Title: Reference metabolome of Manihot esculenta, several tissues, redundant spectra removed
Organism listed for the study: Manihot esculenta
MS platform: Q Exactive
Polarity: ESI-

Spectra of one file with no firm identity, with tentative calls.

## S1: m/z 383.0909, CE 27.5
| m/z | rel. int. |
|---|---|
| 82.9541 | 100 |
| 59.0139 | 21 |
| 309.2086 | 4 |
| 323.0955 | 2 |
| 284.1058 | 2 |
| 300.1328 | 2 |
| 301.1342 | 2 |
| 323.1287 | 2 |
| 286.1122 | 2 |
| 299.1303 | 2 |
Small ions: 59.0139 C2H3O2-. Ranked ion formulas (unconfirmed): C19H16ClN4O3- (74% of fragment height).

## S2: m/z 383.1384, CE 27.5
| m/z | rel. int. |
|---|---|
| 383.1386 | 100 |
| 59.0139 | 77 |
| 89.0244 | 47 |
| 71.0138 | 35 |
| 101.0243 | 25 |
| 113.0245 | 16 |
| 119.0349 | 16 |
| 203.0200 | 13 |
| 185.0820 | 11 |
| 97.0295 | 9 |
C15H27O9S-; most likely C15H28O9S as [M-H]-. No structure assigned.
Assigned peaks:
  59.0139 C2H3O2-
  71.0138 C3H3O2-
  89.0244 C3H5O3-
  97.0295 C5H5O2-
  101.0243 C4H5O3-
  113.0245 C5H5O3-
  119.0349 C4H7O4-
  185.0820 C9H13O4-
  203.0200 C7H7O7-
  383.1386 C15H27O9S- (precursor)

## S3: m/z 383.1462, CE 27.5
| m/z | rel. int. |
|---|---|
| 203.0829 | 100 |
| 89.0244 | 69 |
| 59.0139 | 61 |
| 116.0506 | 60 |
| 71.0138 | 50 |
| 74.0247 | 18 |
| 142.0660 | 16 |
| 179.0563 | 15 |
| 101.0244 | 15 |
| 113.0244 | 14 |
Neutral losses: C6H12O6 to 203.0829. Small ions: 142.0660 C10H8N-, 116.0506 C8H6N-, 113.0244 C5H5O3-, 101.0244 C4H5O3-, 89.0244 C3H5O3-, 74.0247 C2H4NO2-, 71.0138 C3H3O2-, 59.0139 C2H3O2-. Ranked ion formulas (unconfirmed): C17H23N2O8- (94% of fragment height).

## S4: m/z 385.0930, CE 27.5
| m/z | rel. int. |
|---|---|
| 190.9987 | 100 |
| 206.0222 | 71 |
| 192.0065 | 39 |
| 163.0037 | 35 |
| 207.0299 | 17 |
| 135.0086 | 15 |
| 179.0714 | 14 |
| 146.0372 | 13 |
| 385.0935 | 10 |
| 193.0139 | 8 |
[M-H]- of C20H18O8; probably Cleomiscosin A, COc1cc(C2Oc3c(OC)cc4ccc(=O)oc4c3OC2CO)ccc1O or a near isomer. Class: Coumarinolignans.
Assigned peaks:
  146.0372 C9H6O2-•
  179.0714 C10H11O3-
  193.0139 C9H5O5-
  206.0222 C10H6O5-•
  207.0299 C10H7O5-
  385.0935 C20H17O8- (precursor)
Possible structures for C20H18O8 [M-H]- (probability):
  0.35 Cleomiscosin A, COc1cc(C2Oc3c(OC)cc4ccc(=O)oc4c3OC2CO)ccc1O
  0.15 Cleomiscosin B, COc1cc(C2Oc3c(c(OC)cc4ccc(=O)oc34)OC2CO)ccc1O
  0.50 something else

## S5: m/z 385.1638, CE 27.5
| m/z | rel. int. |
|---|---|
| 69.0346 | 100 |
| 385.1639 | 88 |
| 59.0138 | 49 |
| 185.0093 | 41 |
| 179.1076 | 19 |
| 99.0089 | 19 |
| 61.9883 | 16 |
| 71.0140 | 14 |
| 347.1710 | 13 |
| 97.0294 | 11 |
Small ions: 99.0089 C4H3O3-, 97.0294 C5H5O2-, 71.0140 C3H3O2-, 69.0346 C4H5O-, 59.0138 C2H3O2-.

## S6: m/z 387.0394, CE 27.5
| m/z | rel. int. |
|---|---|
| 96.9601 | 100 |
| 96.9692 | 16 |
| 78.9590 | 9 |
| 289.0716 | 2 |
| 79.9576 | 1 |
C15H15O10S-; most likely C15H16O10S as [M-H]-. No structure assigned.
Assigned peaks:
  96.9601 HO4S-

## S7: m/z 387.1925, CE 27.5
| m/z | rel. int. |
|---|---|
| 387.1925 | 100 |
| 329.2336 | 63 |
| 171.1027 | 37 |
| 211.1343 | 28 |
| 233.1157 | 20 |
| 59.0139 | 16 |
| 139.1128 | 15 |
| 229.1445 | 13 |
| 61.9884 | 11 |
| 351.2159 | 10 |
Neutral losses: HCl to 351.2159. Small ions: 171.1027 C9H15O3-, 139.1128 C9H15O-, 59.0139 C2H3O2-.

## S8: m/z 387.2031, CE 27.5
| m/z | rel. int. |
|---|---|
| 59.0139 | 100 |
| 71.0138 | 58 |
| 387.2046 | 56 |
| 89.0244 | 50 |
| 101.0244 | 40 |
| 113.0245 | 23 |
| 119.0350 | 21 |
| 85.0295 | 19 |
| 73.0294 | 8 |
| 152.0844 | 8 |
Ranked ion formulas (unconfirmed): C19H31O8- (100% of fragment height); C20H27N4O4- (93% of fragment height). If right, neutral C19H32O8, [M-H]-. Assuming C19H31O8-: peaks explained: 119.0350 C4H7O4-, 113.0245 C5H5O3-, 101.0244 C4H5O3-, 89.0244 C3H5O3-, 85.0295 C4H5O2-, 73.0294 C3H5O2-, 71.0138 C3H3O2-, 59.0139 C2H3O2-.

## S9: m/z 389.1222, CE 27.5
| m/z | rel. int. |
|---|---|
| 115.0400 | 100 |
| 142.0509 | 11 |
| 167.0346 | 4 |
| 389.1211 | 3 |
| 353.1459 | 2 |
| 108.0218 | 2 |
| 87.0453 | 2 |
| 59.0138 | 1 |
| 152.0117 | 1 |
Small ions: 142.0509 C6H8NO3-, 115.0400 C5H7O3-.

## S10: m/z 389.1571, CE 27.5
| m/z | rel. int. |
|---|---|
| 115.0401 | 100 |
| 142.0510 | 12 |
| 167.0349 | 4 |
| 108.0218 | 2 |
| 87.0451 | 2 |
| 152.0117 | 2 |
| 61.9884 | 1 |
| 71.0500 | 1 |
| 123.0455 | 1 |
Small ions: 142.0510 C6H8NO3-, 115.0401 C5H7O3-. Ranked ion formulas (unconfirmed): C16H25N2O9- (100% of fragment height).

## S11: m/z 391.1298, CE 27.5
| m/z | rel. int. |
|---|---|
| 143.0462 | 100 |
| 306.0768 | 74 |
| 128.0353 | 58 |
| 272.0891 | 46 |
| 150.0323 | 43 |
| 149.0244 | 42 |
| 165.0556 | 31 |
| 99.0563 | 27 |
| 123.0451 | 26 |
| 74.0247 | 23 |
Small ions: 143.0462 C5H7N2O3-, 128.0353 C5H6NO3-, 123.0451 C7H7O2-, 99.0563 C4H7N2O-, 74.0247 C2H4NO2-.

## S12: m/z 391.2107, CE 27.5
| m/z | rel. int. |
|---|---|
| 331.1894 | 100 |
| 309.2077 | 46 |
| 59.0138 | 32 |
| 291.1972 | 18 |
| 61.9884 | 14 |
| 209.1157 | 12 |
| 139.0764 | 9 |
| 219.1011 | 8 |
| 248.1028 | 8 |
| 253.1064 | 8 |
Neutral losses: C2H4O2 to 331.1894. Small ions: 139.0764 C8H11O2-, 59.0138 C2H3O2-.

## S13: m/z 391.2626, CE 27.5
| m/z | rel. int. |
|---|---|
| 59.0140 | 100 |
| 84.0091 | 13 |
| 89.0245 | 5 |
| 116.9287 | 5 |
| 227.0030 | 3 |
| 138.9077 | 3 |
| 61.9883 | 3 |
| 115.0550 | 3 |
Ranked ion formulas (unconfirmed): C19H39N2O4S- (77% of fragment height). If right, neutral C19H40N2O4S, [M-H]-. Assuming C19H39N2O4S-: peaks explained: 89.0245 C3H5O3-, 84.0091 C3H2NO2-, 59.0140 C2H3O2-.

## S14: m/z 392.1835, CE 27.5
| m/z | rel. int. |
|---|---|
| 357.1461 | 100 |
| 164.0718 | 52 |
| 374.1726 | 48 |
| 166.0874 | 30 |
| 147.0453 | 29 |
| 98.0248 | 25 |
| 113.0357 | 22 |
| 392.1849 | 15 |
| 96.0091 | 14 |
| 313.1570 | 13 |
Tentatively Asp-Leu-Phe, CC(C)CC(NC(=O)C(N)CC(=O)O)C(=O)NC(Cc1ccccc1)C(=O)O or a related isomer (C19H27N3O6, [M-H]-). Class: Polypeptides.
Assigned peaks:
  96.0091 C4H2NO2-
  98.0248 C4H4NO2-
  113.0357 C4H5N2O2-
  147.0453 C9H7O2-
  164.0718 C9H10NO2-
  166.0874 C9H12NO2-
  357.1461 C19H21N2O5- loss of H2O + NH3
  374.1726 C19H24N3O5- loss of H2O
  392.1849 C19H26N3O6- (precursor)
Possible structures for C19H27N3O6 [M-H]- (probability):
  0.20 Asp-Ile-Phe, CCC(C)C(NC(=O)C(N)CC(=O)O)C(=O)NC(Cc1ccccc1)C(=O)O
  0.13 Asp-Leu-Phe, CC(C)CC(NC(=O)C(N)CC(=O)O)C(=O)NC(Cc1ccccc1)C(=O)O
  0.67 something else

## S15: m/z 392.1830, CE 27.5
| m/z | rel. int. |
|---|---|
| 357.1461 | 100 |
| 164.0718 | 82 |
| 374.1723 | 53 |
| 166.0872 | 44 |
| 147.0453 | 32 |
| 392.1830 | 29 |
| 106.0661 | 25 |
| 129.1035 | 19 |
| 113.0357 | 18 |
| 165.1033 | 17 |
Tentatively Asp-Leu-Phe, CC(C)CC(NC(=O)C(N)CC(=O)O)C(=O)NC(Cc1ccccc1)C(=O)O or a related isomer (C19H27N3O6, [M-H]-). Class: Polypeptides.
Assigned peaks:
  106.0661 C7H8N-
  113.0357 C4H5N2O2-
  129.1035 C6H13N2O-
  147.0453 C9H7O2-
  164.0718 C9H10NO2-
  165.1033 C9H13N2O-
  166.0872 C9H12NO2-
  357.1461 C19H21N2O5- loss of H2O + NH3
  374.1723 C19H24N3O5- loss of H2O
  392.1830 C19H26N3O6- (precursor)
Possible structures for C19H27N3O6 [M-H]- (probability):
  0.20 Asp-Ile-Phe, CCC(C)C(NC(=O)C(N)CC(=O)O)C(=O)NC(Cc1ccccc1)C(=O)O
  0.13 Asp-Leu-Phe, CC(C)CC(NC(=O)C(N)CC(=O)O)C(=O)NC(Cc1ccccc1)C(=O)O
  0.67 something else

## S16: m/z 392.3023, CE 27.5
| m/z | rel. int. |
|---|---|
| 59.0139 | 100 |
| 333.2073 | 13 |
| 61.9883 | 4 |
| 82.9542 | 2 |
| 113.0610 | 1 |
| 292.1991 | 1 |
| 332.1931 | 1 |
Small ions: 59.0139 C2H3O2-. Ranked ion formulas (unconfirmed): C20H42NO6- (64% of fragment height).

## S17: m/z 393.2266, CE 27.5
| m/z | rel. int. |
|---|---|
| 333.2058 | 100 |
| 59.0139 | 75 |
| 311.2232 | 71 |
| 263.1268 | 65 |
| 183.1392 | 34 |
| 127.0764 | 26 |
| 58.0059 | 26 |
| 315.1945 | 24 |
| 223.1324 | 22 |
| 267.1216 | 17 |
Neutral losses: C2H4O2 to 333.2058. Small ions: 127.0764 C7H11O2-, 59.0139 C2H3O2-.

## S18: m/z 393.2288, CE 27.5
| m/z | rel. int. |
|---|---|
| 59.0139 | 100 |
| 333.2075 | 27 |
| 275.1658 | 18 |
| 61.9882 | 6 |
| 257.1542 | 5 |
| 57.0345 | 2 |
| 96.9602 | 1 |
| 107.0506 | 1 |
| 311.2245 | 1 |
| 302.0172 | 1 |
Neutral losses: C2H4O2 to 333.2075. Ranked ion formulas (unconfirmed): C22H33O6- (79% of fragment height). Assuming C22H33O6-: assigned ions: 333.2075 C20H29O4-, 275.1658 C17H23O3-, 257.1542 C17H21O2-, 59.0139 C2H3O2-.

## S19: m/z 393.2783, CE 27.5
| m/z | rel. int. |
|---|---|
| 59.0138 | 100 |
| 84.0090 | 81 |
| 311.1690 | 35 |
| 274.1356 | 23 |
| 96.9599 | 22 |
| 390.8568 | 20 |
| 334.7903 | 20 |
Small ions: 84.0090 C3H2NO2-, 59.0138 C2H3O2-.

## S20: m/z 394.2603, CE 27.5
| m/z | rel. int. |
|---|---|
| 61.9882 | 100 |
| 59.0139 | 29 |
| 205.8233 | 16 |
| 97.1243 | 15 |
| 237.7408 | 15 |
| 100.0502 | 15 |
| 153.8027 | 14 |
Ion formula probably C22H36NO5-.
Assigned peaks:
  59.0139 C2H3O2-

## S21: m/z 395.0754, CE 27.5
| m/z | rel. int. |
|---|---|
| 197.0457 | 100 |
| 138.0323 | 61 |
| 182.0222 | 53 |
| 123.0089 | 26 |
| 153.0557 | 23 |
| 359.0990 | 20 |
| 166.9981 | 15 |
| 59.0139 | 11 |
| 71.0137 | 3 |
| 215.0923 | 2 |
[M+Cl]- of C15H20O10; probably Glucosyringic acid, COc1cc(C(=O)O)cc(OC)c1OC1OC(CO)C(O)C(O)C1O or a near isomer.
Assigned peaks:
  59.0139 C2H3O2-
  138.0323 C7H6O3-•
  153.0557 C8H9O3-
  182.0222 C8H6O5-•
  197.0457 C9H9O5-
  359.0990 C15H19O10- loss of HCl
Possible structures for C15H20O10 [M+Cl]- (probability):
  0.22 Glucosyringic acid, COc1cc(C(=O)O)cc(OC)c1OC1OC(CO)C(O)C(O)C1O
  0.78 something else

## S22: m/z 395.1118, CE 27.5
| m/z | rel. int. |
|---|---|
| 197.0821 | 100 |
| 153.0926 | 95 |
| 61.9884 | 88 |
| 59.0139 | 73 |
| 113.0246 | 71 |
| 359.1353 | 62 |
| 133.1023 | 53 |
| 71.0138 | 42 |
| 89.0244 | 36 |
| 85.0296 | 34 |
Ion formula probably C16H24ClO9-.
Assigned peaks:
  59.0139 C2H3O2-
  71.0138 C3H3O2-
  85.0296 C4H5O2-
  89.0244 C3H5O3-
  113.0246 C5H5O3-
  133.1023 C10H13-
  153.0926 C9H13O2-
  197.0821 C10H13O4-
  359.1353 C16H23O9- loss of HCl

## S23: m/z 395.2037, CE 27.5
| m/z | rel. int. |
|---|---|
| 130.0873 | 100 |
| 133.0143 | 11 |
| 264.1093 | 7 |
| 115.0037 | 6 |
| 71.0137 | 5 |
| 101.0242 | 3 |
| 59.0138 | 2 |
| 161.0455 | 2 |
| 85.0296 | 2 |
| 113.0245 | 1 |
Ranked ion formulas (unconfirmed): C16H31N2O9- (100% of fragment height); C17H35N2O4S2- (96% of fragment height). Assuming C16H31N2O9-: peaks explained: 264.1093 C10H18NO7-, 133.0143 C4H5O5-, 130.0873 C6H12NO2-, 115.0037 C4H3O4-, 71.0137 C3H3O2-.

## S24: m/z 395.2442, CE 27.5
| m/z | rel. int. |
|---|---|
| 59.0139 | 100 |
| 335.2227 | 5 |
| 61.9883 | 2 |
C22H35O6-; most likely C22H36O6 as [M-H]-. No structure assigned.
Assigned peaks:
  59.0139 C2H3O2-
  335.2227 C20H31O4- loss of C2H4O2

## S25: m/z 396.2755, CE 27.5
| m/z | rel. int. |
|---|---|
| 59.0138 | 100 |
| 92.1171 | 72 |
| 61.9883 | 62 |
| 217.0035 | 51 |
Ion formula probably C22H38NO5-.
Assigned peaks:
  59.0138 C2H3O2-

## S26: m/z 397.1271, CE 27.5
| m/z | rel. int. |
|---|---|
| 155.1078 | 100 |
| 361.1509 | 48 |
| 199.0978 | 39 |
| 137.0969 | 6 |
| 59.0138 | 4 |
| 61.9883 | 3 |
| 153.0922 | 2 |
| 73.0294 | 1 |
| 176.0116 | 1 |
C16H26ClO9-; most likely C16H26O9 as [M+Cl]-. No structure assigned.
Assigned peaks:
  59.0138 C2H3O2-
  137.0969 C9H13O-
  155.1078 C9H15O2-
  199.0978 C10H15O4-
  361.1509 C16H25O9- loss of HCl

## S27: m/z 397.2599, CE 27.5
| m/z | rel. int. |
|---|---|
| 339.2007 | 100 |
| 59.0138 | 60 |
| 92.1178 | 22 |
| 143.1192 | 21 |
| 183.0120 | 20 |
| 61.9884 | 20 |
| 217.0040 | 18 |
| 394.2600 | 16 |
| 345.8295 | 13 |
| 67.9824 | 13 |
Small ions: 143.1192 C7H15N2O-, 59.0138 C2H3O2-.

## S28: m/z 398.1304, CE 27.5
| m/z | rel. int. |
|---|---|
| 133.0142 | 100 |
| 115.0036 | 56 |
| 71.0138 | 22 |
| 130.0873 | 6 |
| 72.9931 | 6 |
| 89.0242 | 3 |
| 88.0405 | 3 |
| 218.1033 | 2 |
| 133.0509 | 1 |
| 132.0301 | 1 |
Small ions: 130.0873 C6H12NO2-, 115.0036 C4H3O4-, 72.9931 C2HO3-, 71.0138 C3H3O2-.

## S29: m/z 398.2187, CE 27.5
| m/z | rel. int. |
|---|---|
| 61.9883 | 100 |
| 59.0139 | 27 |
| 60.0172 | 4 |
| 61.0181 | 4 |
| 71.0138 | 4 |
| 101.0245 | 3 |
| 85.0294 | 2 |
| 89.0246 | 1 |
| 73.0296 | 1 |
Ion formula probably C20H32NO7-.
Assigned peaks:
  59.0139 C2H3O2-

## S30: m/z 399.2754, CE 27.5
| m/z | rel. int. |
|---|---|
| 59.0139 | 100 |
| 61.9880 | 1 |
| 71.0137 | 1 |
C22H39O6-; most likely C22H40O6 as [M-H]-. No structure assigned.
Assigned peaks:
  59.0139 C2H3O2-

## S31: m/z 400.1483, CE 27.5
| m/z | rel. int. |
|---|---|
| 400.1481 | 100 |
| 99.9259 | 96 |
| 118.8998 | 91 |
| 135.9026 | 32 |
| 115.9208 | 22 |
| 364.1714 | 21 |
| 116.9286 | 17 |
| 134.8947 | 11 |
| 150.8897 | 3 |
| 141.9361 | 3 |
Reads as chromium adduct ion (CrC18H33O4Cl-).

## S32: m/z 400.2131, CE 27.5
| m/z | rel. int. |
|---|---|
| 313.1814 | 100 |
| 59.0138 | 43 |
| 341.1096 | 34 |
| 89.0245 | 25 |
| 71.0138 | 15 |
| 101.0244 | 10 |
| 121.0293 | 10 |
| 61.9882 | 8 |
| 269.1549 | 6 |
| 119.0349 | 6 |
Ion formula probably C23H30NO5-.
Assigned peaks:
  59.0138 C2H3O2-
  71.0138 C3H3O2-
  89.0245 C3H5O3-
  101.0244 C4H5O3-
  119.0349 C4H7O4-
  121.0293 C7H5O2-
  269.1549 C18H21O2-
  313.1814 C20H25O3- loss of C3H5NO2

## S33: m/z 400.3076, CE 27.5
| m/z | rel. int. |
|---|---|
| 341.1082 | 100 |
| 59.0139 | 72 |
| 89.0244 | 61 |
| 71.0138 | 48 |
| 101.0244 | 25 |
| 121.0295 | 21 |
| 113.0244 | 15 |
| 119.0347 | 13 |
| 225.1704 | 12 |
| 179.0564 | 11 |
Small ions: 119.0347 C4H7O4-, 113.0244 C5H5O3-, 101.0244 C4H5O3-, 89.0244 C3H5O3-, 71.0138 C3H3O2-, 59.0139 C2H3O2-.

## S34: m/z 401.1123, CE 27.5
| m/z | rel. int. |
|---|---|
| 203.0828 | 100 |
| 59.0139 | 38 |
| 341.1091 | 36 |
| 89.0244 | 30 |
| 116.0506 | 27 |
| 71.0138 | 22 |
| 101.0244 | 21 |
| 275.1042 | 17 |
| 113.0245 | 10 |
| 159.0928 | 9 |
Small ions: 159.0928 C10H11N2-, 116.0506 C8H6N-, 113.0245 C5H5O3-, 101.0244 C4H5O3-, 89.0244 C3H5O3-, 71.0138 C3H3O2-, 59.0139 C2H3O2-.
